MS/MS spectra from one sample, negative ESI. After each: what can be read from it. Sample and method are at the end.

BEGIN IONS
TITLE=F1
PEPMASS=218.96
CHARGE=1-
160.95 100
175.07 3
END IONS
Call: Composition C8H5Cl2O3-; not identified further. This scan alone may not settle the call. Retention time: 2746 s. Energy setting: 35.

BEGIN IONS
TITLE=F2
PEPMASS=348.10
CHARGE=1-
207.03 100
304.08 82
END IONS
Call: Tentatively Ampicillin, CC1(C)SC2C(NC(=O)C(N)c3ccccc3)C(=O)N2C1C(=O)O or a related isomer (C16H19N3O4S, [M-H]-). This scan alone may not settle the call. Retention time: 2746 s. Energy setting: 35.
Structure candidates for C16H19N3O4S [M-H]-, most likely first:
  Ampicillin, CC1(C)SC2C(NC(=O)C(N)c3ccccc3)C(=O)N2C1C(=O)O (0.56)
  CC1(C)SC2CN(NC(=O)Cc3ccccc3)C(=O)N2C1C(=O)O (0.06)
  Penicillin T, CC1(C)SC2C(NC(=O)Cc3ccc(N)cc3)C(=O)N2C1C(=O)O (0.06)
  cephradine, CC1=C(C(=O)O)N2C(=O)C(NC(=O)C(N)C3=CCC=CC3)C2SC1 (0.04)
  not listed (0.28)

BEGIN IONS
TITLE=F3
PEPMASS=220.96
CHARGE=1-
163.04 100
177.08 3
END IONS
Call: Ion formula probably C8H5Cl2O3-. The selected precursor is its M+2 isotope peak. Retention time: 2746 s. Energy setting: 35.

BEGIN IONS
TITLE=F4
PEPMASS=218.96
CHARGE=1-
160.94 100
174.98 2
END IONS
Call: Composition C8H5Cl2O3-; not identified further. This scan alone may not settle the call. Retention time: 2747 s. Energy setting: 35.

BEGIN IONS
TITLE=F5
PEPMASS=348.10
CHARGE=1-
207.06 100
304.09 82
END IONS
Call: Tentatively Ampicillin, CC1(C)SC2C(NC(=O)C(N)c3ccccc3)C(=O)N2C1C(=O)O or a related isomer (C16H19N3O4S, [M-H]-). Retention time: 2748 s. Energy setting: 35.
Structure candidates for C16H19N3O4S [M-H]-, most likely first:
  Ampicillin, CC1(C)SC2C(NC(=O)C(N)c3ccccc3)C(=O)N2C1C(=O)O (0.49)
  Penicillin T, CC1(C)SC2C(NC(=O)Cc3ccc(N)cc3)C(=O)N2C1C(=O)O (0.06)
  not listed (0.45)

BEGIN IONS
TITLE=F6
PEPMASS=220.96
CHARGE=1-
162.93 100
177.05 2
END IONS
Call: Composition C8H5Cl2O3-; not identified further. The selected precursor is its M+2 isotope peak. Retention time: 2749 s. Energy setting: 35.

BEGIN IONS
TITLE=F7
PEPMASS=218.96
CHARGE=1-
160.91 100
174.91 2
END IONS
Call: Ion formula probably C8H5Cl2O3-. Retention time: 2749 s. Energy setting: 35.

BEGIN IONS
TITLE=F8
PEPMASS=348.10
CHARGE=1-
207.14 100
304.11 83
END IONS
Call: Ion formula probably C16H18N3O4S-. This scan alone may not settle the call. Retention time: 2749 s. Energy setting: 35.

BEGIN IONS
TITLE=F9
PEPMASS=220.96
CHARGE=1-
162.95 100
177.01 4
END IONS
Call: Composition C8H5Cl2O3-; not identified further. The selected precursor is its M+2 isotope peak. Retention time: 2750 s. Energy setting: 35.

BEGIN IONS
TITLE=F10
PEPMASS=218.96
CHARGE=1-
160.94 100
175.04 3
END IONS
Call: Ion formula probably C8H5Cl2O3-. Retention time: 2751 s. Energy setting: 35.

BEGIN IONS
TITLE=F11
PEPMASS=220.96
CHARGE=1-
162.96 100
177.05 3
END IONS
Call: Composition C8H5Cl2O3-; not identified further. The selected precursor is its M+2 isotope peak. Retention time: 2752 s. Energy setting: 35.

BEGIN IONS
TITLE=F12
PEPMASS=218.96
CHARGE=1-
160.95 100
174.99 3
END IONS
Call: [M-H]- of C8H6Cl2O3, probably 2,4-Dichlorophenoxyacetic acid, O=C(O)COc1ccc(Cl)cc1Cl. Retention time: 2753 s. Energy setting: 35.

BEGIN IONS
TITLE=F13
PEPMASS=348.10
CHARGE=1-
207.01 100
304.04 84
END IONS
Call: Tentatively Ampicillin, CC1(C)SC2C(NC(=O)C(N)c3ccccc3)C(=O)N2C1C(=O)O or a related isomer (C16H19N3O4S, [M-H]-). This scan alone may not settle the call. Retention time: 2753 s. Energy setting: 35.
Structure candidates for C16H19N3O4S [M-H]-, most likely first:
  Ampicillin, CC1(C)SC2C(NC(=O)C(N)c3ccccc3)C(=O)N2C1C(=O)O (0.68)
  Penicillin T, CC1(C)SC2C(NC(=O)Cc3ccc(N)cc3)C(=O)N2C1C(=O)O (0.03)
  not listed (0.29)

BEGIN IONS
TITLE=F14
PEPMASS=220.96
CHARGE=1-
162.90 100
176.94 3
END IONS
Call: Ion formula probably C8H5Cl2O3-. The selected precursor is its M+2 isotope peak. Retention time: 2754 s. Energy setting: 35.

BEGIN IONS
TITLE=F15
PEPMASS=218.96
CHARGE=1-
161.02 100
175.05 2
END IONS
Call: Composition C8H5Cl2O3-; not identified further. This scan alone may not settle the call. Retention time: 2754 s. Energy setting: 35.

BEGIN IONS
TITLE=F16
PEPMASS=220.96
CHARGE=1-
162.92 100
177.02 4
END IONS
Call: Composition C8H5Cl2O3-; not identified further. The selected precursor is its M+2 isotope peak. Retention time: 2755 s. Energy setting: 35.

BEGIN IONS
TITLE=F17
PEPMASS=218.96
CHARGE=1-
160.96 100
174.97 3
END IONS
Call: [M-H]- of C8H6Cl2O3; best candidate, uncertain: 2,4-Dichlorophenoxyacetic acid, O=C(O)COc1ccc(Cl)cc1Cl. Retention time: 2756 s. Energy setting: 35.

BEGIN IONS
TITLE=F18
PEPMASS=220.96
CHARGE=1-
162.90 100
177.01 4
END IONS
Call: Ion formula probably C8H5Cl2O3-. The selected precursor is its M+2 isotope peak. Retention time: 2757 s. Energy setting: 35.

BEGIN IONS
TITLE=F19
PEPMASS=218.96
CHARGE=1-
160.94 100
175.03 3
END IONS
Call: Composition C8H5Cl2O3-; not identified further. This scan alone may not settle the call. Retention time: 2758 s. Energy setting: 35.

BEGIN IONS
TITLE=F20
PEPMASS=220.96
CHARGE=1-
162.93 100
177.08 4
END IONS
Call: Composition C8H5Cl2O3-; not identified further. The selected precursor is its M+2 isotope peak. Retention time: 2759 s. Energy setting: 35.

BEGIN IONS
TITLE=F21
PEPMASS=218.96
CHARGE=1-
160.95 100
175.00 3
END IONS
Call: Composition C8H5Cl2O3-; not identified further. This scan alone may not settle the call. Retention time: 2760 s. Energy setting: 35.

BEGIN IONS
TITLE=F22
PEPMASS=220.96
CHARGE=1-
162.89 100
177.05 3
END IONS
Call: Ion formula probably C8H5Cl2O3-. The selected precursor is its M+2 isotope peak. Retention time: 2761 s. Energy setting: 35.

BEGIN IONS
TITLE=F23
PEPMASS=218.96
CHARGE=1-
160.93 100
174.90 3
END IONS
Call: Composition C8H5Cl2O3-; not identified further. This scan alone may not settle the call. Retention time: 2762 s. Energy setting: 35.

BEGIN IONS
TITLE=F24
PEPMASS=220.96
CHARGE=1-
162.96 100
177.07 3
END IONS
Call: Ion formula probably C8H5Cl2O3-. The selected precursor is its M+2 isotope peak. Retention time: 2762 s. Energy setting: 35.

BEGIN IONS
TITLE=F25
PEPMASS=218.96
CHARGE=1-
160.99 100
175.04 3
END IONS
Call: Ion formula probably C8H5Cl2O3-. Retention time: 2763 s. Energy setting: 35.

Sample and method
Listed for the study as a whole: Jatropha curcas, blank sample
Acquired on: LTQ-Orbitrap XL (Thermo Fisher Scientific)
Run details: isolate: KDRI2022_SE15_JC0004; dev stage: stage 4; organism: Jatropha curcas; tissue: fruit
Title: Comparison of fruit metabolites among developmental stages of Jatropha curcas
